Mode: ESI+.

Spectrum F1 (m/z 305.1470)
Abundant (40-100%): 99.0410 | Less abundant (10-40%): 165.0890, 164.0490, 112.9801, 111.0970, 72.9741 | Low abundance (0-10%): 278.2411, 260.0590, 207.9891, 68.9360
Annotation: Best ion formula, uncertain: C14H22N2NaO4+. (p = 0.81). RT = 58.6 min.
Annotated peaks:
- m/z 165.0890 C8H14NaO2+
- m/z 99.0410 C3H8NaO2+

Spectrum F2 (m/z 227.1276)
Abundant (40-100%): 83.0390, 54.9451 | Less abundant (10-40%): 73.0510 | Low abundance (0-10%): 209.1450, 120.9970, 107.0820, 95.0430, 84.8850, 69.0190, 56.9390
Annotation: Ion formula C12H19O4+; adduct and structure open. A better scan would help confirm this. Much of the strong signal is not assigned to this ion. RT = 58.6 min

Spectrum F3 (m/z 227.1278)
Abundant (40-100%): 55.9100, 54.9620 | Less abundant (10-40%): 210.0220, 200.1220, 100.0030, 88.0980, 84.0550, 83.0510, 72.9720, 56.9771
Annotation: Ion formula C12H19O4+; adduct and structure open. A better scan would help confirm this. Much of the strong signal is not assigned to this ion. RT = 58.7 min

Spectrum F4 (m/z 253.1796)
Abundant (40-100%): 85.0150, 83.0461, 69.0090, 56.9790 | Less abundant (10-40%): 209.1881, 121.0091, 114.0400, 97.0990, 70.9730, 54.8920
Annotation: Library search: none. No formula scored well. Losses from the precursor: CO2 to 209.1881. RT = 58.7 min

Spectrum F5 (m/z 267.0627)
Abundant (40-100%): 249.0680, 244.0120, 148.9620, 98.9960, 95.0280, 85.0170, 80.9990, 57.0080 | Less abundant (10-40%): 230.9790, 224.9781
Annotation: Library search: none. No formula scored well. RT = 58.6 min

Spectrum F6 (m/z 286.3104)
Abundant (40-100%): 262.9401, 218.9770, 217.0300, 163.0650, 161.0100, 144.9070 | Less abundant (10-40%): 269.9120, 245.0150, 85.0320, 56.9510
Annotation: Best ion formula, uncertain: C18H40NO+. Much of the strong signal is not assigned to this ion. RT = 58.6 min

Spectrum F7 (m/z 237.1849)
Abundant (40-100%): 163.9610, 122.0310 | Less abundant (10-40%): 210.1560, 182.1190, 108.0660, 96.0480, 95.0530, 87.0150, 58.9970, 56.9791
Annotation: Best ion formula, uncertain: C15H25O2+. Much of the strong signal is not assigned to this ion. RT = 58.6 min

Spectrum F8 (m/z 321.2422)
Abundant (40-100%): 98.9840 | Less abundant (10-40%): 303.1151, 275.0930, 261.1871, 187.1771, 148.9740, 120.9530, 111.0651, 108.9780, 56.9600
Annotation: Best ion formula, uncertain: C20H33O3+. Much of the strong signal is not assigned to this ion. RT = 58.7 min

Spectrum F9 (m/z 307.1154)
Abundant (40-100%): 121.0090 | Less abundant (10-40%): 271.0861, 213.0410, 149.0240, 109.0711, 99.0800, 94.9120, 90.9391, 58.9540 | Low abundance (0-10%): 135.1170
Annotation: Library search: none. No formula scored well. RT = 58.7 min

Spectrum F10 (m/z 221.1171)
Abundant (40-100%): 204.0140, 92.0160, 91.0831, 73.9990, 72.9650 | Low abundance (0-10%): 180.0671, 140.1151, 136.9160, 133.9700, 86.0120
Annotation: Best ion formula, uncertain: C13H17O3+. A better scan would help confirm this. Much of the strong signal is not assigned to this ion. RT = 58.6 min

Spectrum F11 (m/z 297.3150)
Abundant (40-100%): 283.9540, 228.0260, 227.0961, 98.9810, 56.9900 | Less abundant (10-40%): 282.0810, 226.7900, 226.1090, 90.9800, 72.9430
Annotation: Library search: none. No formula scored well. RT = 58.6 min

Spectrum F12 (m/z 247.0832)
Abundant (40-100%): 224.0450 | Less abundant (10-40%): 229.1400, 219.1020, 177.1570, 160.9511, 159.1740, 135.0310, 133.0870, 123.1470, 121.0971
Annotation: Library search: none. No formula scored well. RT = 58.6 min

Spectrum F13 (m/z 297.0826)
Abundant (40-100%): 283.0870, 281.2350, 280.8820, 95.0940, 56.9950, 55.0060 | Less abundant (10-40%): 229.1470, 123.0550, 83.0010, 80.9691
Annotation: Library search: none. No formula scored well. RT = 58.7 min

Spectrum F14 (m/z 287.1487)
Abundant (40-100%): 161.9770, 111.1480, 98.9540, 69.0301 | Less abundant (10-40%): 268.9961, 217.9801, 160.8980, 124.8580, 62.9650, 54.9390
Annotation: Best ion formula, uncertain: C14H23O6+. The call may need more than this one scan. Much of the strong signal is not assigned to this ion. RT = 58.6 min

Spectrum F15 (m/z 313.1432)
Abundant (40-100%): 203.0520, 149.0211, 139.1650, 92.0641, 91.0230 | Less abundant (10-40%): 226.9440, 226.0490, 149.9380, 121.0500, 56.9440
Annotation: Best ion formula, uncertain: C19H21O4+. Much of the strong signal is not assigned to this ion. RT = 58.6 min

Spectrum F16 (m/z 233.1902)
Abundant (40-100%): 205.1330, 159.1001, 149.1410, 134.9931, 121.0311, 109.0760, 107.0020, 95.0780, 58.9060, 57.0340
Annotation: Best ion formula, uncertain: C16H25O+. Much of the strong signal is not assigned to this ion. RT = 58.7 min

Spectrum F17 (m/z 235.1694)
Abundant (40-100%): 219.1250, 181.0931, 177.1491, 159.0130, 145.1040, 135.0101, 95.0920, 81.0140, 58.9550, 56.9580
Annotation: Best ion formula, uncertain: C15H23O2+. Much of the strong signal is not assigned to this ion. RT = 58.7 min

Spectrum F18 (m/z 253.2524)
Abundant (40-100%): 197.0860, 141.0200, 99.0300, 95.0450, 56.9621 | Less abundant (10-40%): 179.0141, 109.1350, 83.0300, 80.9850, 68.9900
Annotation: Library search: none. No formula scored well. RT = 58.6 min

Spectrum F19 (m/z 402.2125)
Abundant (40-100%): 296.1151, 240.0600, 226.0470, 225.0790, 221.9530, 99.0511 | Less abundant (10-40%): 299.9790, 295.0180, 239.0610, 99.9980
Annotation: Reads as siloxane background ion. A better scan would help confirm this. (p = 0.93). RT = 58.7 min

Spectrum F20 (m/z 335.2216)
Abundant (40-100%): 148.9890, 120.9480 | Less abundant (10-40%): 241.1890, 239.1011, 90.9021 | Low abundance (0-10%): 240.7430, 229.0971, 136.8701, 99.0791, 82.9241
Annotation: Best ion formula, uncertain: C20H31O4+. RT = 58.7 min

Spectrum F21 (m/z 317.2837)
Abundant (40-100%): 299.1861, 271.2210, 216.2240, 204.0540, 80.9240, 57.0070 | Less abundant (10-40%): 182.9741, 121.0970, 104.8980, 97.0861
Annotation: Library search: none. No formula scored well. RT = 58.7 min

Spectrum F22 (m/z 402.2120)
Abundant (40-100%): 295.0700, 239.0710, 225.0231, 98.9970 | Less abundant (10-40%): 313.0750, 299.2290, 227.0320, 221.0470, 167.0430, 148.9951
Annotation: Reads as siloxane background ion. A better scan would help confirm this. (p = 0.93). RT = 58.6 min

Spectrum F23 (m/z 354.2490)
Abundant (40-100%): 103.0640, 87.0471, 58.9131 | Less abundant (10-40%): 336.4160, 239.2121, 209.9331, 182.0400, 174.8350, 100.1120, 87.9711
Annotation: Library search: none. No formula scored well. RT = 58.7 min

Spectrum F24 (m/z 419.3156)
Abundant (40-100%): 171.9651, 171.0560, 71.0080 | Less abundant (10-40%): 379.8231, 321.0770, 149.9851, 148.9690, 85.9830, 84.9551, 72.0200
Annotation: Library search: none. No formula scored well. RT = 58.6 min

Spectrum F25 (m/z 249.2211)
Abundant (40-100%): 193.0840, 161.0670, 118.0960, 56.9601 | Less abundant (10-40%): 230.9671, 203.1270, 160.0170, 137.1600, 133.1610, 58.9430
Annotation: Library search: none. No formula scored well. RT = 58.6 min

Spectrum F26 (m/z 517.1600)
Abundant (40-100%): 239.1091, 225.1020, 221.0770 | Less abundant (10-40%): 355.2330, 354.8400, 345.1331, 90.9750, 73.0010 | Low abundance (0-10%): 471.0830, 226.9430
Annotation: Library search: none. Candidate ion formulas, none certain: C20H29N4O10S+, score 0.10. RT = 58.6 min

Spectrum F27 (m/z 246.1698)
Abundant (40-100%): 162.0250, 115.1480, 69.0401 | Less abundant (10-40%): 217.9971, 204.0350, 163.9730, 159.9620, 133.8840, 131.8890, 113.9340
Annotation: Best ion formula, uncertain: C12H24NO4+. Much of the strong signal is not assigned to this ion. RT = 58.6 min

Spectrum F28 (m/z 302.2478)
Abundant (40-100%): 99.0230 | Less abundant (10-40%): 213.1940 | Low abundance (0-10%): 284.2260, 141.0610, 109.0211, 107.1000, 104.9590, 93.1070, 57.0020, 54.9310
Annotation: Best ion formula, uncertain: C20H32NO+. (p = 0.67). RT = 58.6 min

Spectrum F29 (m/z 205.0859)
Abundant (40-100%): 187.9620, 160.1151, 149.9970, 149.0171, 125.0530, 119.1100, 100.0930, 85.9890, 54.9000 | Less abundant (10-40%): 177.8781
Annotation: Best ion formula, uncertain: C12H13O3+. Much of the strong signal is not assigned to this ion. RT = 58.6 min

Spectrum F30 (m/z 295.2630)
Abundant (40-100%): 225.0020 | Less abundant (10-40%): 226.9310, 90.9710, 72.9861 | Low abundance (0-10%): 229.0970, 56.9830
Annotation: Reads as siloxane background ion. A better scan would help confirm this. (p = 0.93). RT = 58.7 min

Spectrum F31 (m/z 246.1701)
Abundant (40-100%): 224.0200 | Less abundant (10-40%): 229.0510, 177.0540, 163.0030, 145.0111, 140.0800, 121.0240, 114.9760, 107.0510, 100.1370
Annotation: Best ion formula, uncertain: C12H24NO4+. Much of the strong signal is not assigned to this ion. RT = 58.7 min

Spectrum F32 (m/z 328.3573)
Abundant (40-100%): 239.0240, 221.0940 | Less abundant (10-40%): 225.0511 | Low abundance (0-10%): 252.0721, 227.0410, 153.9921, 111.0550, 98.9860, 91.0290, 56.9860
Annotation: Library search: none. No formula scored well. RT = 58.6 min

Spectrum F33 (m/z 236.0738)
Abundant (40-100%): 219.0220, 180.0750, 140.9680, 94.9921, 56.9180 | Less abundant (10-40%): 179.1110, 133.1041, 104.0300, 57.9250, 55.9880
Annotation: Best ion formula, uncertain: C12H14NO2S+. A better scan would help confirm this. Much of the strong signal is not assigned to this ion. RT = 58.6 min

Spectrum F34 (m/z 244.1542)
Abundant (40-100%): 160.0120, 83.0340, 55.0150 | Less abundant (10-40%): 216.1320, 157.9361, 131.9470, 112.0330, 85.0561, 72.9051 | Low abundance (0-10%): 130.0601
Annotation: Ion formula C12H22NO4+; adduct and structure open. A better scan would help confirm this. Much of the strong signal is not assigned to this ion. RT = 58.6 min

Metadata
Sample origin: Homo sapiens
Mass spectrometer: Orbitrap Eclipse
Method: MS/MS in quadrupole linear ion trap
Material: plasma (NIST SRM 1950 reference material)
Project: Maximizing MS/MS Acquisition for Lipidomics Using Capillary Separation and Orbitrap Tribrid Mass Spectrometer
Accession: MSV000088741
